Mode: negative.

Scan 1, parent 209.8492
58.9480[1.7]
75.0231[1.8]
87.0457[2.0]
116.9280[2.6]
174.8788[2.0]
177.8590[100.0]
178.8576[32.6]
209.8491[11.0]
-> Likely inorganic or metal-containing ion. Observed at 2084 s. CE 21.5.

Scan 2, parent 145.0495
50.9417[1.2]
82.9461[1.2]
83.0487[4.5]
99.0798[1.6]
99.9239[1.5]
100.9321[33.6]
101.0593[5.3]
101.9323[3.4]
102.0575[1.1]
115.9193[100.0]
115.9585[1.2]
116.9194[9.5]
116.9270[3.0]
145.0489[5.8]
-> Likely inorganic or metal-containing ion. The spectrum may be mixed. Observed at 2085 s. CE 21.5.

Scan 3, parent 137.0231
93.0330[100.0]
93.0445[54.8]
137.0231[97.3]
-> Likely inorganic or metal-containing ion. A better scan would help confirm this. The spectrum may be mixed. Observed at 2085 s. CE 21.5.

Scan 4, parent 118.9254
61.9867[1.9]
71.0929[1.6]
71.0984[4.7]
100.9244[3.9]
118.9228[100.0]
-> Likely inorganic or metal-containing ion. A better scan would help confirm this. Observed at 2085 s. CE 21.5.

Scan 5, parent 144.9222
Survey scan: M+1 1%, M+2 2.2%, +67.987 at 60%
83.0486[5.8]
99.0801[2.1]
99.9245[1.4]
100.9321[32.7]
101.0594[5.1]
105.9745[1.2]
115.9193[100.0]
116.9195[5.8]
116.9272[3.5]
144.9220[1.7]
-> Likely inorganic or metal-containing ion. Observed at 2085 s. CE 21.5.

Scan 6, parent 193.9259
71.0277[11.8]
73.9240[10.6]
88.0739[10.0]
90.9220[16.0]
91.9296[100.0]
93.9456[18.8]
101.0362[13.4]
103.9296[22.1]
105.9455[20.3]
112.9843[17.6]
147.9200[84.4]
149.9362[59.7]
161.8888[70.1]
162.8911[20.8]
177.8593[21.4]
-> Likely inorganic or metal-containing ion. The spectrum may be mixed. Observed at 2085 s. CE 21.5.

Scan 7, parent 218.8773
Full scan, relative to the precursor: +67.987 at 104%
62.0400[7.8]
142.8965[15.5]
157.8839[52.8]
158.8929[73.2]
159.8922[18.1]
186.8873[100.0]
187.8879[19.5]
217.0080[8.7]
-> Likely inorganic or metal-containing ion. Observed at 2085 s. CE 21.5.

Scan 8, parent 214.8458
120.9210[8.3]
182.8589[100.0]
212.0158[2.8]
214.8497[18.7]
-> Likely inorganic or metal-containing ion. A better scan would help confirm this. The spectrum may be mixed. Observed at 2085 s. CE 21.5.

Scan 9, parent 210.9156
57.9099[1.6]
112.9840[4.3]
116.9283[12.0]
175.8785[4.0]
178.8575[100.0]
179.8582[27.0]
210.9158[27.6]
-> Likely inorganic or metal-containing ion. The spectrum may be mixed. Observed at 2086 s. CE 21.5.

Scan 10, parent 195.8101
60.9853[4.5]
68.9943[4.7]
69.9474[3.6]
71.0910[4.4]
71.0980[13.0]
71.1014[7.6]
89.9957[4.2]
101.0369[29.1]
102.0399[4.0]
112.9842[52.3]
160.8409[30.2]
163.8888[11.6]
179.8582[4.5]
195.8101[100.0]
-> Likely inorganic or metal-containing ion. Observed at 2086 s. CE 21.5.

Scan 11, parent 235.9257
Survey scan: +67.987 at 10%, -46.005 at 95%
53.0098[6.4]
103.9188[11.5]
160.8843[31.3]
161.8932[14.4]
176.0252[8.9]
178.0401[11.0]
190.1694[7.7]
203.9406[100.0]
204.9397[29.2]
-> Likely inorganic or metal-containing ion. Observed at 2086 s. CE 21.5.

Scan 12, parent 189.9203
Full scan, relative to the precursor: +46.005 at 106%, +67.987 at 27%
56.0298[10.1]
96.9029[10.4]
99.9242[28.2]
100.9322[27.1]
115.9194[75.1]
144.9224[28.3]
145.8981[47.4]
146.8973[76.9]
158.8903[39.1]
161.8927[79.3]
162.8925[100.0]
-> Likely inorganic or metal-containing ion. Observed at 2087 s. CE 21.5.

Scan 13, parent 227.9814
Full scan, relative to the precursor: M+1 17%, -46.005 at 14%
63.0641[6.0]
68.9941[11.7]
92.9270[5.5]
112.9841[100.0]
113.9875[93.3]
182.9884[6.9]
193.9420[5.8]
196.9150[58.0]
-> Likely inorganic or metal-containing ion. Observed at 2087 s. CE 21.5.

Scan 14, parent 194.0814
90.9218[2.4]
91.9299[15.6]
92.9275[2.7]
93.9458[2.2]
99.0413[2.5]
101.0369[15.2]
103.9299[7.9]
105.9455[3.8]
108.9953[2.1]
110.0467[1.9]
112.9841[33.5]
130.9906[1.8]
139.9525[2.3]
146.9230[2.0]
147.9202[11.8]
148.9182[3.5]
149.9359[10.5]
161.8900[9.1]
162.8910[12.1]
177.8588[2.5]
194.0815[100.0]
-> Likely inorganic or metal-containing ion. A better scan would help confirm this. The spectrum may be mixed. Observed at 2087 s. CE 21.5.

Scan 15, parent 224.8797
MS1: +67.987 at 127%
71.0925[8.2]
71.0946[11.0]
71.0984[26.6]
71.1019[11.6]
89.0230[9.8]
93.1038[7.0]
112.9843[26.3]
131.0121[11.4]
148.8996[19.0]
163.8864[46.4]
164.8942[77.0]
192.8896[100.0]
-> Likely inorganic or metal-containing ion. Observed at 2087 s. CE 21.5.

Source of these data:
Species: Solanum lycopersicum
Acquired on: Thermo Q Exactive Plus Orbitrap
Sample: treatment: control (no waterlogging); material: roots; extract: isopropanol/chloroform/methanol lipid extraction; method: C30 reversed phase, negative mode; strain: Moneymaker; chromatography: Reversed phase; Thermo Accucore C30 (150 x 2.1mm,2.6um)
Dataset: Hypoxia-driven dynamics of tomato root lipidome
